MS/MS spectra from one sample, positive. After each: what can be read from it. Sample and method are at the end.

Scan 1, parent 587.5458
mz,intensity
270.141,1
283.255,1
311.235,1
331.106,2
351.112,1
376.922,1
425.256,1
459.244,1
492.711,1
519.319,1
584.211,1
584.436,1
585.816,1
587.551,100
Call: Tentative composition C36H72N2NaO2+. This ion alone may not settle the call. Observed at 2.9 min.

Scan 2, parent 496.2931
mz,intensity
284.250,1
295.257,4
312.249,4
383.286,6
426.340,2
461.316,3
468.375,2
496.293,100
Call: Likely formula C28H44NO3P ([M+Na]+, ion C28H44NNaO3P+). This ion alone may not settle the call. Observed at 3.0 min.

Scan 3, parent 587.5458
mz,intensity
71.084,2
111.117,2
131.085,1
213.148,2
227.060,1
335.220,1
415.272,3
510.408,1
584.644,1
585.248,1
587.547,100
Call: Tentative composition C36H72N2NaO2+. This ion alone may not settle the call. Observed at 3.0 min.

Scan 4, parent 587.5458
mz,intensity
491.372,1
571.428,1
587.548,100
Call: Tentative composition C36H72N2NaO2+. This ion alone may not settle the call. Observed at 2.8 min.

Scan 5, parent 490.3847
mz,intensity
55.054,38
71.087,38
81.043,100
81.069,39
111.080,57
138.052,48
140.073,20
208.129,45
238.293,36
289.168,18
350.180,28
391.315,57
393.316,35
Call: Small ions: 71.087 C5H11+, 55.054 C4H7+. Observed at 2.8 min.

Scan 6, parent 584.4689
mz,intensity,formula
57.071,18,C4H9+
71.087,9,C5H11+
73.065,11,C4H9O+
85.101,8,C6H13+
86.103,9,
89.060,60,C4H9O2+
90.063,14,
133.086,100,C6H13O3+
177.112,29,C8H17O4+
241.249,9,C16H33O+
250.176,57,
285.274,13,
329.299,8,
371.227,11,C16H35O9+
479.392,7,C26H55O7+
567.444,45,C30H63O9+
568.453,15,
584.471,34,C30H66NO9+ precursor
Call: Likely formula C30H62O9 ([M+NH4]+, ion C30H66NO9+). Class: Organooxygen compounds. Observed at 2.8 min.
Ranked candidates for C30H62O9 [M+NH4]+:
- CCCCCCCCCCCCCCOCCOCCOCCOCCOCCOCCOCCOCCO 39%
- CCCCCCCCOCCOCCOCCOCCOCCOCCOCCOCCOCCCCCC 9%
- CCCCCCCOCCOCCOCCOCCOCCOCCOCCOCCOCCCCCCC 6%
- CCCCCCCCOCCOCCOCCOCCOCCOCCOCCOOCCCCCCCC 4%
- not listed 42%

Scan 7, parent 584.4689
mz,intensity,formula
57.069,3,C4H9+
71.087,3,C5H11+
73.066,3,C4H9O+
89.061,3,C4H9O2+
131.070,2,C6H11O3+
133.086,9,C6H13O3+
177.116,3,
220.176,2,
250.178,5,C15H24NO2+
329.297,5,
371.225,2,C16H35O9+
372.219,4,C15H34NO9+
479.383,3,
567.444,21,C30H63O9+
568.441,6,C29H62NO9+
569.412,2,
579.382,3,
584.469,100,C30H66NO9+ precursor
Call: Tentative composition C30H66NO9+. This scan alone may not settle the call. Observed at 2.8 min.

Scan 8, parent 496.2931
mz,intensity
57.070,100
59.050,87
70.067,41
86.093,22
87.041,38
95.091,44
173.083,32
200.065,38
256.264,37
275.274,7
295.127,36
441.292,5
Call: Tentative composition C28H44NNaO3P+. This ion alone may not settle the call. Observed at 3.0 min.

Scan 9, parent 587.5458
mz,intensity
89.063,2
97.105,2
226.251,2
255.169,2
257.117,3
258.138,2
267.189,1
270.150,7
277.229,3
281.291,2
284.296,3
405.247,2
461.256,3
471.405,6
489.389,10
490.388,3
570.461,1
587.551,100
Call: The ion is C36H72N2NaO2+. This ion alone may not settle the call. Observed at 2.9 min.

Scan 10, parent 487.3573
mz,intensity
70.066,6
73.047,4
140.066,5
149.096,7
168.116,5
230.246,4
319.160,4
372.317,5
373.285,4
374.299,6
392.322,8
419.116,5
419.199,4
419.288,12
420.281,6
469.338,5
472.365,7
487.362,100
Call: Small ions: 70.066 C4H8N+. Often a marker: 70.066 (proline immonium); isomers are possible. Observed at 2.7 min.

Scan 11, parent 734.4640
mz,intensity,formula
125.098,5,
154.080,2,
181.993,2,
224.130,4,
243.294,4,
273.186,11,
286.946,3,
294.289,6,
431.254,3,
508.291,2,
549.313,4,
603.380,3,
606.246,3,
621.389,4,
665.985,4,
672.408,4,
690.432,3,C35H61N3NaO9+
734.466,100,C36H65N5NaO9+ precursor
Call: Tentative composition C36H65N5NaO9+. This scan alone may not settle the call. Observed at 2.7 min.

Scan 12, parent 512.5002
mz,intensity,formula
59.059,10,
60.054,3,
69.069,3,C5H9+
79.056,3,
89.057,3,
98.103,4,
129.988,4,
140.069,2,
217.164,2,
240.220,2,
255.252,3,
256.263,25,C16H34NO+
257.257,4,
283.261,21,C18H35O2+
284.302,2,
311.288,6,
469.219,3,
512.502,100,C32H66NO3+ precursor
Call: Tentative composition C32H66NO3+. Observed at 3.0 min.

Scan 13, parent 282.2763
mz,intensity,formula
55.054,68,C4H7+
56.060,5,
57.069,100,C4H9+
59.065,10,
60.084,25,
67.053,39,C5H7+
69.071,11,C5H9+
70.075,11,
72.042,11,
72.080,36,C4H10N+
74.062,18,
83.084,13,C6H11+
88.074,9,
93.065,15,
94.069,14,
97.063,29,C6H9O+
97.104,20,
206.083,7,
Call: Tentative composition C18H36NO+. Observed at 3.0 min.

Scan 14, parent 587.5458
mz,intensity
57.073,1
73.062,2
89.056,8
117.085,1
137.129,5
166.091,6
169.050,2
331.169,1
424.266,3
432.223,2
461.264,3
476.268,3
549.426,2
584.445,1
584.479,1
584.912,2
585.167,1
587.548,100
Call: The ion is C36H72N2NaO2+. This ion alone may not settle the call. Observed at 3.0 min.

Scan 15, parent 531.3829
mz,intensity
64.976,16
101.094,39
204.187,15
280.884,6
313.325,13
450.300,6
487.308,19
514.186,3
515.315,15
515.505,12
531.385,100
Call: The ion is C27H56NaO8+. This ion alone may not settle the call. Observed at 2.7 min.

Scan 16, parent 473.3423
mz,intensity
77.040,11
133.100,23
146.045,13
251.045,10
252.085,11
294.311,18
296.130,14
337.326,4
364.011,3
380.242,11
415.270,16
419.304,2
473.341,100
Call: Tentative composition C24H50NaO7+. This ion alone may not settle the call. Observed at 2.6 min.

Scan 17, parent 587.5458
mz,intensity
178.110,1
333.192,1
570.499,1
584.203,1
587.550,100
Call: The ion is C36H72N2NaO2+. This ion alone may not settle the call. Observed at 3.0 min.

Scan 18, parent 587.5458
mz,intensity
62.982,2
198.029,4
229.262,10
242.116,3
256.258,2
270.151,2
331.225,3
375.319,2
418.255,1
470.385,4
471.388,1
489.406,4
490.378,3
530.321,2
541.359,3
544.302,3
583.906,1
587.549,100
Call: Tentative composition C36H72N2NaO2+. This ion alone may not settle the call. Observed at 2.9 min.

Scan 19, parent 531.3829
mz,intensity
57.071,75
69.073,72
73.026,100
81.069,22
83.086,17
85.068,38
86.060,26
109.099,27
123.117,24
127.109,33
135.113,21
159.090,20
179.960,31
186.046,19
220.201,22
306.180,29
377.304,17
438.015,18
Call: The ion is C27H56NaO8+. This ion alone may not settle the call. Observed at 2.7 min.

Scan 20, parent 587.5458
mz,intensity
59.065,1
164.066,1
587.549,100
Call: Tentative composition C36H72N2NaO2+. This ion alone may not settle the call. Observed at 2.9 min.

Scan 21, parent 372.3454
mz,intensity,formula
57.071,5,C4H9+
87.045,44,C4H7O2+
88.075,12,C4H10NO+
102.087,4,
217.210,2,
268.298,1,
286.307,3,C18H40NO+
312.323,17,C20H42NO+
313.328,8,
330.333,2,C20H44NO2+
372.347,100,C22H46NO3+ precursor
Call: Likely formula C22H45NO3 ([M+H]+, ion C22H46NO3+). Observed at 2.7 min.
Ranked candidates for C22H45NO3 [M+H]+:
- CCCCCCCCCCCCCCCCN(CCO)CCOC(C)=O (in silico) 17%
- not listed 83%

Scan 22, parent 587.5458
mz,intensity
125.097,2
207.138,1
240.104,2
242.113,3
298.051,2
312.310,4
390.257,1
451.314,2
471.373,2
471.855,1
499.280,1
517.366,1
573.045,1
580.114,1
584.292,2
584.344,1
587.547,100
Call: The ion is C36H72N2NaO2+. This ion alone may not settle the call. Observed at 2.9 min.

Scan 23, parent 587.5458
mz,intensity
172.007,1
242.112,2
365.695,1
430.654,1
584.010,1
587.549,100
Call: Tentative composition C36H72N2NaO2+. This ion alone may not settle the call. Observed at 2.9 min.

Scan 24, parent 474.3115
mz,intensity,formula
57.070,73,C4H9+
58.072,2,
77.040,3,
91.052,14,
147.117,6,C11H15+
174.031,16,C6H9NO3P+
250.062,100,C12H13NO3P+
251.070,10,
304.138,3,
306.123,96,C16H21NO3P+
307.129,7,
362.187,31,C20H29NO3P+
362.396,2,
363.194,7,
Call: Likely formula C28H44NO3P ([M+H]+, ion C28H45NO3P+). Class: Benzene and substituted derivatives. Observed at 2.9 min.
Ranked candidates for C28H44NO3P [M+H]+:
- CC(C)(C)c1ccc(OP(N)(=O)Oc2ccc(C(C)(C)C)cc2C(C)(C)C)c(C(C)(C)C)c1 (in silico) 18%
- not listed 82%

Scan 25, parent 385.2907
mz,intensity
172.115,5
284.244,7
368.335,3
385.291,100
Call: The ion is C20H42NaO5+. This ion alone may not settle the call. Observed at 2.6 min.

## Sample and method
Species: Antarctic bacteria
Mass spectrometer: Agilent QTOF
Treatment: untreated control
Medium: ISP4
Title: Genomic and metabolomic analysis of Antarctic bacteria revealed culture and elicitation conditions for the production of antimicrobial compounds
